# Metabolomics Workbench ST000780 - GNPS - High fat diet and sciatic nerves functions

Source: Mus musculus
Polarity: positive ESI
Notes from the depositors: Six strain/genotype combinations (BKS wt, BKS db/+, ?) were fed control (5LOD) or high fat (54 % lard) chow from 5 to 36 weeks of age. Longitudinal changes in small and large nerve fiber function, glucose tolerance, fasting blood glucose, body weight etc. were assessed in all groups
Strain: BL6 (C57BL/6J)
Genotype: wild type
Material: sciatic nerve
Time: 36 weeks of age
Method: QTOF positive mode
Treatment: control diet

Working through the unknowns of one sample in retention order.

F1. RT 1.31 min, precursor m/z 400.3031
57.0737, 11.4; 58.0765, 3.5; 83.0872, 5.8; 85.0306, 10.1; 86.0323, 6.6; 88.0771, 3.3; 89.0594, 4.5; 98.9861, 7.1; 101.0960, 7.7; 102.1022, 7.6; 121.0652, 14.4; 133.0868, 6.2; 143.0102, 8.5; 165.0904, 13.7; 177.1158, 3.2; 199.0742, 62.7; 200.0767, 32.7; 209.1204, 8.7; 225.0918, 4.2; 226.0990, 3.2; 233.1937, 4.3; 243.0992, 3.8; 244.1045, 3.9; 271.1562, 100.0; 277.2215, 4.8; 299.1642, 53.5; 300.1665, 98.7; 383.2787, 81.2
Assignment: [M+NH4]+ of C22H38O5; best candidate, uncertain: Triton X-45(n=4), CC(C)(C)CC(C)(C)c1ccc(OCCOCCOCCOCCO)cc1.

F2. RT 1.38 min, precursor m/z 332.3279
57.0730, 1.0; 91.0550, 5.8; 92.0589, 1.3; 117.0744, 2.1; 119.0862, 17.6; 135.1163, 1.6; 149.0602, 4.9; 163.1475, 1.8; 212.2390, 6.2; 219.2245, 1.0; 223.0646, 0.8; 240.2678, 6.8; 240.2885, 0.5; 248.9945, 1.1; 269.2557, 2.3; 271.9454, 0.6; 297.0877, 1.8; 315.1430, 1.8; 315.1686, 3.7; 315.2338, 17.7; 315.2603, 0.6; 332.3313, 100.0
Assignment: Composition C23H42N+; not identified further. Class: Benzene and substituted derivatives. This scan alone may not settle the call. Confidence 0.98.
Peaks:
  332.3313 precursor
  240.2678 C16H34N+ loss of C7H8
  212.2390 C14H30N+
  163.1475 C12H19+
  135.1163 C10H15+
  119.0862 C9H11+
  91.0550 C7H7+

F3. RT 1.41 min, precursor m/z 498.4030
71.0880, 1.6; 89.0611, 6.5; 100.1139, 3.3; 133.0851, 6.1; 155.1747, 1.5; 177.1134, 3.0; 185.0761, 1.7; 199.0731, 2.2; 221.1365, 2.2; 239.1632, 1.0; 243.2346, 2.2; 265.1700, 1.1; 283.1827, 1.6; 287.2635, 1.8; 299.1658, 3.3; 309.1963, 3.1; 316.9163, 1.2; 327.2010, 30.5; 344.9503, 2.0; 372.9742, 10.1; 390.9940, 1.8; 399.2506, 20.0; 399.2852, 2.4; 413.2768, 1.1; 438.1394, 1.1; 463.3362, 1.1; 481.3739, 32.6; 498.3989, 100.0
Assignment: C25H56NO8+; most likely C25H52O8 as [M+NH4]+. No structure assigned. Class: Organooxygen compounds. Confidence 0.73.
Possible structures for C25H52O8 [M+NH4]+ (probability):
  CCCCCCCCCC(C)OCCOCCOCCOCCOCCOCCOCCO (in silico) (0.13)
  CCCCCCCCCCCOCCOCCOCCOCCOCCOCCOCCO (0.12)
  none of these (0.75)
Peaks:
  498.3989 precursor
  481.3739 C25H53O8+ loss of NH3
  327.2010 C14H31O8+
  177.1134 C8H17O4+
  133.0851 C6H13O3+
  89.0611 C4H9O2+

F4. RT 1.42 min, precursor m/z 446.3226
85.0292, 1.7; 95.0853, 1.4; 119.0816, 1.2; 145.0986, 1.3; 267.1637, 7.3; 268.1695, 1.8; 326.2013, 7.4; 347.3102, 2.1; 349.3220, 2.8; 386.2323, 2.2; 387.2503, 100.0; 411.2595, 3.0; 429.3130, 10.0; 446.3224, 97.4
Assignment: Tentatively the lipid CAR 18:2 (C25H45NO4, [M+Na]+). Confidence 0.60.
Peaks:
  446.3224 precursor
  387.2503 C22H36NaO4+ loss of C3H9N

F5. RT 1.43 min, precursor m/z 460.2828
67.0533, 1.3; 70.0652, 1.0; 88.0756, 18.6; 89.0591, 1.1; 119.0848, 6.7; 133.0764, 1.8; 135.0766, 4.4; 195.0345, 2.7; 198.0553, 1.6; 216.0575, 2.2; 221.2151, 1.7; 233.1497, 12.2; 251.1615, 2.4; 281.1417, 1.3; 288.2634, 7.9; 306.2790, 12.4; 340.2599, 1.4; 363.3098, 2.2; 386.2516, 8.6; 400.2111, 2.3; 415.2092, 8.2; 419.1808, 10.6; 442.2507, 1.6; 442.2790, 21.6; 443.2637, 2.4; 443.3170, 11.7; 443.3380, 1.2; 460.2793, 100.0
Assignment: Small ions: 89.0591 C4H9O2+, 88.0756 C4H10NO+.

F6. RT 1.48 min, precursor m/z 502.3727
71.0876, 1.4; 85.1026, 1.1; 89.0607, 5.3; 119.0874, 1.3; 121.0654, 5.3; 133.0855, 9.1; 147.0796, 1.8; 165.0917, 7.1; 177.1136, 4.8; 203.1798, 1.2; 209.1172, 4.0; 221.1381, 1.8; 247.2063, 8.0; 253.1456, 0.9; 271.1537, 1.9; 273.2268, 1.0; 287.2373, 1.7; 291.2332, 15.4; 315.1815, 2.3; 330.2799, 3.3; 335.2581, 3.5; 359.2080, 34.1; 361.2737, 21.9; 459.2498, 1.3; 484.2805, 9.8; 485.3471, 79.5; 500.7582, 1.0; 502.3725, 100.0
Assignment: C27H52NO7+; most likely C27H48O7 as [M+NH4]+. No structure assigned. Class: Benzene and substituted derivatives. Confidence 0.89.
Possible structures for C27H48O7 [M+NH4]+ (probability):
  CCCCCCC(C)(C)c1ccc(OCCOCCOCCOCCOCCOCCO)cc1 (0.13)
  CCCCCCCCCc1ccc(OCCOCCOCCOCCOCCOCCO)cc1 (0.12)
  none of these (0.75)
Peaks:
  502.3725 precursor
  485.3471 C27H49O7+ loss of NH3
  359.2080 C18H31O7+
  247.2063 C17H27O+
  209.1172 C12H17O3+
  165.0917 C10H13O2+
  121.0654 C8H9O+

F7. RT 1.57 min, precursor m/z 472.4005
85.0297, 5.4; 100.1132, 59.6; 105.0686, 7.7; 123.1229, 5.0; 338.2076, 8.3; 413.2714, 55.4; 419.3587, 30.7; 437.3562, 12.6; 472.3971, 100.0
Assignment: Ion formula probably C27H54NO5+. This scan alone may not settle the call. Confidence 0.68.
Peaks:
  472.3971 precursor
  100.1132 C6H14N+
  85.0297 C4H5O2+

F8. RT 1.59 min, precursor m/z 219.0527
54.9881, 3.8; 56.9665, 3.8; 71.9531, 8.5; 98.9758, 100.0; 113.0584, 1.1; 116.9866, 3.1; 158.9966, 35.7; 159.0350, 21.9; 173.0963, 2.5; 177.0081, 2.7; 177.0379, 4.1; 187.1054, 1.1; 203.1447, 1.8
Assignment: Likely metal adduct ion. Confidence 0.60.

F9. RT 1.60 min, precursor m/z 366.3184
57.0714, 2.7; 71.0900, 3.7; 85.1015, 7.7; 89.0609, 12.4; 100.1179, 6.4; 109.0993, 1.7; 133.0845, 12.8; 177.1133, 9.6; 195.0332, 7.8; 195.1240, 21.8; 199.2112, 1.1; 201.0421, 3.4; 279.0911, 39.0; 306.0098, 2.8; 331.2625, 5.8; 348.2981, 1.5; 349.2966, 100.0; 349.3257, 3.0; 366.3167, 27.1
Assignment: [M+NH4]+ of C19H40O5; a weak lead is 2-[2-[2-(2-undecoxyethoxy)ethoxy]ethoxy]ethanol, CCCCCCCCCCCOCCOCCOCCOCCO or something close to it. Class: Organooxygen compounds. Confidence 0.53.
Possible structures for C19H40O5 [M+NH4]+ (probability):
  2-[2-[2-(2-undecoxyethoxy)ethoxy]ethoxy]ethanol, CCCCCCCCCCCOCCOCCOCCOCCO (0.53)
  2-[2-[2-[2-(8-methyldecoxy)ethoxy]ethoxy]ethoxy]ethanol, CCC(C)CCCCCCCOCCOCCOCCOCCO (0.03)
  2-[2-[2-[2-(3-methyldecoxy)ethoxy]ethoxy]ethoxy]ethanol, CCCCCCCC(C)CCOCCOCCOCCOCCO (0.03)
  none of these (0.41)
Peaks:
  349.2966 C19H41O5+ loss of NH3
  195.1240 C8H19O5+
  85.1015 C6H13+

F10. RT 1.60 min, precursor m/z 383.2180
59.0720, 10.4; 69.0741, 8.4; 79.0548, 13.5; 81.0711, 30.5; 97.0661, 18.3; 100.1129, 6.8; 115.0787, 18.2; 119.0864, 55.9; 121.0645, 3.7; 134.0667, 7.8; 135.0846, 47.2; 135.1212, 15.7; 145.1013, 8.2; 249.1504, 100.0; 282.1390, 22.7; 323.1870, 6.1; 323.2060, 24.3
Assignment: Ion formula probably C24H31O4+. This scan alone may not settle the call. Confidence 0.75.
Peaks:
  249.1504 C15H21O3+
  145.1013 C11H13+
  119.0864 C9H11+
  97.0661 C6H9O+
  81.0711 C6H9+
  79.0548 C6H7+

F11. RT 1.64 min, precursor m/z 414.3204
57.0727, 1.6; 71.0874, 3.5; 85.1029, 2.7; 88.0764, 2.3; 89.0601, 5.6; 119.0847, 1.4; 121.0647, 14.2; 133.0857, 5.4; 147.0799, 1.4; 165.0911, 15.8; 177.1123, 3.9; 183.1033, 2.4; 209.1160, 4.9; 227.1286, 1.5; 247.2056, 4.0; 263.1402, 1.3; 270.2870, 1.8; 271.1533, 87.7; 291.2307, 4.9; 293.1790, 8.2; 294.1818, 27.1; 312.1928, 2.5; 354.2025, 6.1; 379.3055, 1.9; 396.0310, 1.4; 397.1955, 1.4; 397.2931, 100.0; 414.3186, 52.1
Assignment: [M+NH4]+ of C23H40O5; a weak lead is CCCCCCC(C)(C)c1ccc(OCCOCCOCCOCCO)cc1 or something close to it. Confidence 0.51.
Possible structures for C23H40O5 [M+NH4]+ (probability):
  CCCCCCC(C)(C)c1ccc(OCCOCCOCCOCCO)cc1 (0.43)
  nonoxynol 4, CCCCCCCCCc1ccc(OCCOCCOCCOCCO)cc1 (0.14)
  CCCCCC(C)(CC)c1ccc(OCCOCCOCCOCCO)cc1 (0.03)
  none of these (0.40)
Peaks:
  414.3186 precursor
  397.2931 C23H41O5+ loss of NH3
  271.1533 C14H23O5+
  209.1160 C12H17O3+
  165.0911 C10H13O2+
  121.0647 C8H9O+

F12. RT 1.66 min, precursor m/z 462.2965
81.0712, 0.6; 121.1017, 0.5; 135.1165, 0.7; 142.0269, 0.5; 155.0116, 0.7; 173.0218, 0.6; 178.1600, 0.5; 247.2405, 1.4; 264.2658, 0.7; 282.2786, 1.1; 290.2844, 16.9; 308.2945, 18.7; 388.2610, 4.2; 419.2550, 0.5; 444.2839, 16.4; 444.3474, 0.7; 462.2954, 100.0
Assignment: Tentatively the lipid LPE O-18:3 (C23H44NO6P, [M+H]+). This ion alone may not settle the call. Confidence 0.61.
Peaks:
  462.2954 precursor
  388.2610 C20H39NO4P+ loss of C3H6O2
  308.2945 C20H38NO+
  290.2844 C20H36N+
  282.2786 C18H36NO+
  247.2405 C18H31+

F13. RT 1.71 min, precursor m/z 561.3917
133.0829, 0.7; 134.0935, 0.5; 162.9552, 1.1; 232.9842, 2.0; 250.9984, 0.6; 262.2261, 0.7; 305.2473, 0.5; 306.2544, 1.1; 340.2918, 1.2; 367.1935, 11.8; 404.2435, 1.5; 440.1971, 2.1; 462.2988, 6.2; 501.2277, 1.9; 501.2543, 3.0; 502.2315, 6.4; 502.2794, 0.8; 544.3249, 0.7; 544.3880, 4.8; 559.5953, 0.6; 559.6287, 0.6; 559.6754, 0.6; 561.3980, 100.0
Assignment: Composition C28H58NaO9+; not identified further. This ion alone may not settle the call.

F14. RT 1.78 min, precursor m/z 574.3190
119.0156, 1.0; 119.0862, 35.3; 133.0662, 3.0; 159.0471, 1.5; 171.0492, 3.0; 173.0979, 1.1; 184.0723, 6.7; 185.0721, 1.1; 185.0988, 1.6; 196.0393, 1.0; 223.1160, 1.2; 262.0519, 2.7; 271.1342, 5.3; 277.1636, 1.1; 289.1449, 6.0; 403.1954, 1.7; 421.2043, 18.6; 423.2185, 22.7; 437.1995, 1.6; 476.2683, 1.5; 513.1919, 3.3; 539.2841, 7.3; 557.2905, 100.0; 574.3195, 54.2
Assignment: Small ions: 119.0862 C9H11+.

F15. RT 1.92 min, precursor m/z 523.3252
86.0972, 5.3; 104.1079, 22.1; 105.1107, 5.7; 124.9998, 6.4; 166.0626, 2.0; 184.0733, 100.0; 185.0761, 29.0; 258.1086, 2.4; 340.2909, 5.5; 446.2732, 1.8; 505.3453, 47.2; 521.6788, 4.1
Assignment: Small ions: 104.1079 C5H14NO+, 86.0972 C5H12N+. Often a marker: 104.1079 (choline); isomers are possible.

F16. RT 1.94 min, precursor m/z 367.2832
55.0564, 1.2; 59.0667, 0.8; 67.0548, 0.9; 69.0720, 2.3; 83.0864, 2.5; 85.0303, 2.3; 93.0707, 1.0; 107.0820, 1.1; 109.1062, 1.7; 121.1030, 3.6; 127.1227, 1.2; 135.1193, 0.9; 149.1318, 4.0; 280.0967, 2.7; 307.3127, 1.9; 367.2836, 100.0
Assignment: Ion formula probably C22H39O4+.

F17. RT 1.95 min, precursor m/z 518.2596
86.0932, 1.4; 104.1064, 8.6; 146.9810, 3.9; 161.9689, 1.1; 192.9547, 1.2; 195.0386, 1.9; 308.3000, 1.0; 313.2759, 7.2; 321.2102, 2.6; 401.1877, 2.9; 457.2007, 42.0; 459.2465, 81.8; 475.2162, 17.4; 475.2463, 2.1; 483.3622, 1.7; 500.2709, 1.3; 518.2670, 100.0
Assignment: Ion formula probably C23H46KNO7P+. This ion alone may not settle the call.

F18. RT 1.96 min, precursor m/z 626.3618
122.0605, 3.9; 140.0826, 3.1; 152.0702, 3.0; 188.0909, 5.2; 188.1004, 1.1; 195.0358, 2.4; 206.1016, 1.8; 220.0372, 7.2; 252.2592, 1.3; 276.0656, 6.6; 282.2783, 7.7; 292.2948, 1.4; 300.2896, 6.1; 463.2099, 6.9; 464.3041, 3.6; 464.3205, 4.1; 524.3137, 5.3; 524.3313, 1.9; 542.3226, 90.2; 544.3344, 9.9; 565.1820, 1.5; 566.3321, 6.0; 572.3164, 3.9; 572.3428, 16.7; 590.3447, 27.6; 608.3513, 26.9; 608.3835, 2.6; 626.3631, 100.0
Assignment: Mass differences fit 2 H2O to 590.3447. Candidate ion formulas, none certain: C31H52N3O10+, score 0.09.

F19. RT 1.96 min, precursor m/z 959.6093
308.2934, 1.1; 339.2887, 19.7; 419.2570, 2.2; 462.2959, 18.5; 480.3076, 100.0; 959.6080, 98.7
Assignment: Ion formula probably C46H93N2O14P2+. Class: Glycerophospholipids. Confidence 0.85.
Peaks:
  959.6080 precursor
  339.2887 C21H39O3+
